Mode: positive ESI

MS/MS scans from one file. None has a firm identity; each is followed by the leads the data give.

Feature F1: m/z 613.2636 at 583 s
strong (>30%): 253.0966 [C15H13N2O2+] 295.1073 [C17H15N2O3+] 297.1227 [C17H17N2O3+] 312.1102 [C17H16N2O4+•] 327.1333 [C18H19N2O4+] 537.2485 [C32H33N4O4+ loss of C2H4O3] 581.2382 [C33H33N4O6+ loss of CH4O]
medium (5-30%): 257.1277 [C15H17N2O2+] 402.1805 [C24H24N3O3+] 430.1745 463.2096 522.2257 563.2288 [C33H31N4O5+ loss of CH6O2] 613.2643 [C34H37N4O7+ precursor]
Interpretation: Ion C34H37N4O7+, likely [M+H]+ of C34H36N4O7; structure open. Class: Tetrapyrroles and derivatives. (p = 0.89)

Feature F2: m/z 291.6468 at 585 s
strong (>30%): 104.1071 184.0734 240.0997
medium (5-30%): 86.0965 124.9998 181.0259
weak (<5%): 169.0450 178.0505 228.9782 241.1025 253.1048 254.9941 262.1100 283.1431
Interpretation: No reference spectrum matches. No confident formula. Small ions: 86.0965 C5H12N+.

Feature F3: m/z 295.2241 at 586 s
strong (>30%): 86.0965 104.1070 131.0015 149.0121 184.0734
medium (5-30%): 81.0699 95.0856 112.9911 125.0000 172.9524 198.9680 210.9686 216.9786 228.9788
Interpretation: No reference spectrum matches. No confident formula. Small ions: 104.1070 C5H14NO+, 95.0856 C7H11+, 86.0965 C5H12N+, 81.0699 C6H9+. Possible markers: 104.1070 (choline).

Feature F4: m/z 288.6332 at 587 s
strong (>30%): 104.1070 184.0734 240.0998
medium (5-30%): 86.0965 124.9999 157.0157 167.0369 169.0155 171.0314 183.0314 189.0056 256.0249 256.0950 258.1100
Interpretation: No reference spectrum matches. No confident formula. Small ions: 86.0965 C5H12N+.

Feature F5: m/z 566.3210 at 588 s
strong (>30%): 104.1070 [C5H14NO+] 507.2484 [C25H41NaO7P+ loss of C3H9N]
medium (5-30%): 86.0965 [C5H12N+] 146.9818 [C2H5NaO4P+] 566.3218 [C28H50NNaO7P+ precursor]
weak (<5%): 361.2749 383.2557 463.2215
Interpretation: Likely the lipid LPC 20:4 (C28H50NO7P, [M+Na]+). (p = 0.89)

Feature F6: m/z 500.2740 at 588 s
strong (>30%): 457.2325 [C21H39NaO7P+ loss of C2H5N]
medium (5-30%): 337.2737 [C21H37O3+ loss of C2H7NNaO4P] 439.2220 [C21H37NaO6P+ loss of C2H7NO] 500.2749 [C23H44NNaO7P+ precursor]
weak (<5%): 120.9661 145.9977 164.0080 195.0034 359.2554 377.2668
Interpretation: A weak lead: LPE 18:2, C23H44NO7P, [M+Na]+. (p = 0.53)

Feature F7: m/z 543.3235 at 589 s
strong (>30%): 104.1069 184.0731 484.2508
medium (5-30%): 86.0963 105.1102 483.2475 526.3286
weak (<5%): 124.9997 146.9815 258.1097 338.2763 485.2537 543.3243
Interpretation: Best ion formula, uncertain: C26H50NNaO7P+. The selected precursor is its M+1 isotope peak. (p = 0.84)

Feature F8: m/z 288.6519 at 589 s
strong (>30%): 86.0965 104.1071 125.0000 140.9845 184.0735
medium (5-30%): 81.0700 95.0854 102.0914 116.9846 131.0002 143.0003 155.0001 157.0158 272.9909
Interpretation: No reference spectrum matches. No confident formula. Small ions: 86.0965 C5H12N+, 81.0700 C6H9+.
